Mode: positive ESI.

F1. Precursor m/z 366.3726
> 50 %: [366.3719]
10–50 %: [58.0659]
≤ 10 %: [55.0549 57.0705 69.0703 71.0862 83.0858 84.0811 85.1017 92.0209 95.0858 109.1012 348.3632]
Likely formula C24H47NO ([M+H]+, ion C24H48NO+). (p = 0.85). It comes off at 5.6 min.
Annotated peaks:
366.3719 precursor
348.3632 C24H46N+ (H2O lost)
109.1012 C8H13+
95.0858 C7H11+
85.1017 C6H13+
84.0811 C5H10N+
83.0858 C6H11+
71.0862 C5H11+
69.0703 C5H9+
58.0659 C3H8N+
57.0705 C4H9+
55.0549 C4H7+

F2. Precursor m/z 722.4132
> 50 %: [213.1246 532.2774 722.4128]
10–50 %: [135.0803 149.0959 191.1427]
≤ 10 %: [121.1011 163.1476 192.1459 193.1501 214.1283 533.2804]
Likely formula C42H57N3O6 ([M+Na]+, ion C42H57N3NaO6+). (p = 0.75). It comes off at 5.6 min.
Structure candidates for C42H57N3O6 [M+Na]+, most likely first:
Antioxidant TH-1790, Cc1cc(C(C)(C)C)c(O)c(C)c1Cn1c(=O)n(Cc2c(C)cc(C(C)(C)C)c(O)c2C)c(=O)n(Cc2c(C)cc(C(C)(C)C)c(O)c2C)c1=O, p=29%
CCCCc1cc(C)c(Cn2c(=O)n(Cc3c(C)cc(CCCC)c(O)c3C)c(=O)n(Cc3c(C)cc(CCCC)c(O)c3C)c2=O)c(C)c1O, p=10%
Cc1cc(CC(C)C)c(O)c(C)c1Cn1c(=O)n(Cc2c(C)cc(CC(C)C)c(O)c2C)c(=O)n(Cc2c(C)cc(CC(C)C)c(O)c2C)c1=O, p=5%
Cc1c(O)cc(C(C)(C)C)c(C)c1Cn1c(=O)n(Cc2c(C)c(O)cc(C(C)(C)C)c2C)c(=O)n(Cc2c(C)c(O)cc(C(C)(C)C)c2C)c1=O, p=4%
CC(C)c1cc(Cn2c(=O)n(Cc3cc(C(C)C)c(O)c(C(C)C)c3)c(=O)n(Cc3cc(C(C)C)c(O)c(C(C)C)c3)c2=O)cc(C(C)C)c1O, p=3%
other, p=49%
Annotated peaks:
722.4128 precursor
191.1427 C13H19O+
163.1476 C12H19+
149.0959 C10H13O+
135.0803 C9H11O+
121.1011 C9H13+

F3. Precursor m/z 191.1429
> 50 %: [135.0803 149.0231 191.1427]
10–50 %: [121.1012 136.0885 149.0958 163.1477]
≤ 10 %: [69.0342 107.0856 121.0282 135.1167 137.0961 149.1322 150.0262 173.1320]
The ion is C13H19O+. (p = 0.99). It comes off at 5.6 min.
Annotated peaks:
191.1427 precursor
173.1320 C13H17+ (H2O lost)
163.1477 C12H19+ (CO lost)
149.1322 C11H17+ (C2H2O lost)
149.0958 C10H13O+ (C3H6 lost)
137.0961 C9H13O+ (C4H6 lost)
136.0885 C9H12O+•
135.1167 C10H15+ (C3H4O lost)
135.0803 C9H11O+ (C4H8 lost)
121.1012 C9H13+ (C4H6O lost)
107.0856 C8H11+ (C5H8O lost)
69.0342 C4H5O+

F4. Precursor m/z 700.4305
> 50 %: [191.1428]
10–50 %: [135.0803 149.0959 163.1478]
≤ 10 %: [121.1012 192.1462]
Tentatively Antioxidant TH-1790, Cc1cc(C(C)(C)C)c(O)c(C)c1Cn1c(=O)n(Cc2c(C)cc(C(C)(C)C)c(O)c2C)c(=O)n(Cc2c(C)cc(C(C)(C)C)c(O)c2C)c1=O or a related isomer (C42H57N3O6, [M+H]+). (p = 0.69). It comes off at 5.7 min.
Structure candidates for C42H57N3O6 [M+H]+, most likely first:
Antioxidant TH-1790, Cc1cc(C(C)(C)C)c(O)c(C)c1Cn1c(=O)n(Cc2c(C)cc(C(C)(C)C)c(O)c2C)c(=O)n(Cc2c(C)cc(C(C)(C)C)c(O)c2C)c1=O, p=45%
CCCCc1cc(C)c(Cn2c(=O)n(Cc3c(C)cc(CCCC)c(O)c3C)c(=O)n(Cc3c(C)cc(CCCC)c(O)c3C)c2=O)c(C)c1O, p=4%
Cc1cc(C(C)(C)C)c(O)c(C)c1COc1nc(OCc2c(C)cc(C(C)(C)C)c(O)c2C)nc(OCc2c(C)cc(C(C)(C)C)c(O)c2C)n1, p=3%
other, p=48%
Annotated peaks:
191.1428 C13H19O+
163.1478 C12H19+
149.0959 C10H13O+
135.0803 C9H11O+
121.1012 C9H13+

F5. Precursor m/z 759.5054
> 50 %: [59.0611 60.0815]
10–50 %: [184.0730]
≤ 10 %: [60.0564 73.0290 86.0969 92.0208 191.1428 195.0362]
Fragments with one fitting formula: 86.0969 C5H12N+, 73.0290 C3H5O2+. It comes off at 5.7 min.

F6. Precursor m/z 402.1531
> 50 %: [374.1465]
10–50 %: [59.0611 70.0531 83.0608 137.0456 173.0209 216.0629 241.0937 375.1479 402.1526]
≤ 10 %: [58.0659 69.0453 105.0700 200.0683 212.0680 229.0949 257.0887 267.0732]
Fragments with one fitting formula: 137.0456 C5H5N4O+, 105.0700 C8H9+, 83.0608 C4H7N2+. It comes off at 5.7 min.

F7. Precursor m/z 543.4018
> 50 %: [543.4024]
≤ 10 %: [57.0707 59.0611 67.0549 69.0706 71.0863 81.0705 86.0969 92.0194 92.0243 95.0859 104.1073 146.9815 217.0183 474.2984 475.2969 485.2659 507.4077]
Fragments with one fitting formula: 104.1073 C5H14NO+, 95.0859 C7H11+, 92.0243 C4H2N3+, 86.0969 C5H12N+, 81.0705 C6H9+. It comes off at 5.7 min.

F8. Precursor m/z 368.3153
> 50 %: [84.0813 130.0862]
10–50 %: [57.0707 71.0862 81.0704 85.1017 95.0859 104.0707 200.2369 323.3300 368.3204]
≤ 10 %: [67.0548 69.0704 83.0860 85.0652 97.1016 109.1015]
Likely formula C22H41NO3 ([M+H]+, ion C22H42NO3+). (p = 0.71). It comes off at 5.8 min.
Structure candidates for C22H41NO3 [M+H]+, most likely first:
1-(hexadecanoylamino)cyclopentane-1-carboxylic acid, CCCCCCCCCCCCCCCC(=O)NC1(C(=O)O)CCCC1, p=32%
other, p=68%
Annotated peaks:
368.3204 precursor
200.2369 C13H30N+
130.0862 C6H12NO2+
109.1015 C8H13+
104.0707 C4H10NO2+
97.1016 C7H13+
95.0859 C7H11+
85.1017 C6H13+
85.0652 C5H9O+
84.0813 C5H10N+
83.0860 C6H11+
81.0704 C6H9+
71.0862 C5H11+
69.0704 C5H9+
67.0548 C5H7+
57.0707 C4H9+

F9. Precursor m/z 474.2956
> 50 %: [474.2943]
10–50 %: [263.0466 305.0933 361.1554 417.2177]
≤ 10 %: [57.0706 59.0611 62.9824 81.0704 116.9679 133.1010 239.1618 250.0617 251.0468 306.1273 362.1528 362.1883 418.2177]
Fragments with one fitting formula: 133.1010 C10H13+, 81.0704 C6H9+. It comes off at 5.8 min.

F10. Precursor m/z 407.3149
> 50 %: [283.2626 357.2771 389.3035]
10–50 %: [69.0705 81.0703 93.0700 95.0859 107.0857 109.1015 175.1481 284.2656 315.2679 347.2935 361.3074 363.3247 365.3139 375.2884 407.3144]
Fragments with one fitting formula: 109.1015 C8H13+, 107.0857 C8H11+, 95.0859 C7H11+, 93.0700 C7H9+, 81.0703 C6H9+, 69.0705 C5H9+. It comes off at 5.8 min.

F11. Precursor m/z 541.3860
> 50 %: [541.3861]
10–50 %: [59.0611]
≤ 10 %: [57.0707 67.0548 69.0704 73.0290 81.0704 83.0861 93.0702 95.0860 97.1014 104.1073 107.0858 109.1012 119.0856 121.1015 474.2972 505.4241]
Fragments with one fitting formula: 121.1015 C9H13+, 119.0856 C9H11+, 109.1012 C8H13+, 107.0858 C8H11+, 104.1073 C5H14NO+, 97.1014 C7H13+, 95.0860 C7H11+, 93.0702 C7H9+, 83.0861 C6H11+, 81.0704 C6H9+, 73.0290 C3H5O2+, 69.0704 C5H9+, 67.0548 C5H7+. It comes off at 5.8 min.

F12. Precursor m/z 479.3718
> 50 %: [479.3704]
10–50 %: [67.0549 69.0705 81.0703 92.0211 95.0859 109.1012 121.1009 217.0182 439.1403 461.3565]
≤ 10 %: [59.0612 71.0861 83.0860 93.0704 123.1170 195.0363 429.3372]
Fragments with one fitting formula: 123.1170 C9H15+, 121.1009 C9H13+, 109.1012 C8H13+, 95.0859 C7H11+, 93.0704 C7H9+, 83.0860 C6H11+, 81.0703 C6H9+, 71.0861 C5H11+, 69.0705 C5H9+. It comes off at 5.8 min.

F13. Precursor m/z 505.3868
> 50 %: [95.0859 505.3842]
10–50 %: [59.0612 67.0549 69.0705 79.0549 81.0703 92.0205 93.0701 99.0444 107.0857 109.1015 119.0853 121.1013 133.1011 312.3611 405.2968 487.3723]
Fragments with one fitting formula: 133.1011 C10H13+, 121.1013 C9H13+, 119.0853 C9H11+, 109.1015 C8H13+, 107.0857 C8H11+, 99.0444 C5H7O2+, 95.0859 C7H11+, 93.0701 C7H9+, 81.0703 C6H9+, 79.0549 C6H7+, 69.0705 C5H9+, 67.0549 C5H7+. It comes off at 5.8 min.

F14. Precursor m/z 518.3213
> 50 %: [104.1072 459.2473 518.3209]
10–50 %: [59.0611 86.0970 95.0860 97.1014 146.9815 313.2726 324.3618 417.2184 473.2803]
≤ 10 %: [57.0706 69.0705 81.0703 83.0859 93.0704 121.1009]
Tentatively the lipid LPC 16:0 (C24H50NO7P, [M+Na]+). (p = 0.67). It comes off at 5.8 min.
Annotated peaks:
518.3209 precursor
146.9815 C2H5NaO4P+
121.1009 C9H13+
104.1072 C5H14NO+
97.1014 C7H13+
95.0860 C7H11+
93.0704 C7H9+
86.0970 C5H12N+
83.0859 C6H11+
81.0703 C6H9+
69.0705 C5H9+
57.0706 C4H9+

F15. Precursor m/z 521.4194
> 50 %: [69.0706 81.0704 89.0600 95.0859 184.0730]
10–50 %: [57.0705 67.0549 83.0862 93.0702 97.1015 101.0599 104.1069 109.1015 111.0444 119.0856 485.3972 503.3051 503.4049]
Fragments with one fitting formula: 119.0856 C9H11+, 111.0444 C6H7O2+, 109.1015 C8H13+, 104.1069 C5H14NO+, 101.0599 C5H9O2+, 97.1015 C7H13+, 95.0859 C7H11+, 93.0702 C7H9+, 89.0600 C4H9O2+, 83.0862 C6H11+, 81.0704 C6H9+. It comes off at 5.8 min.

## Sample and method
Organism or sample type: Homo sapiens
Instrument: Q-Exactive MS
Study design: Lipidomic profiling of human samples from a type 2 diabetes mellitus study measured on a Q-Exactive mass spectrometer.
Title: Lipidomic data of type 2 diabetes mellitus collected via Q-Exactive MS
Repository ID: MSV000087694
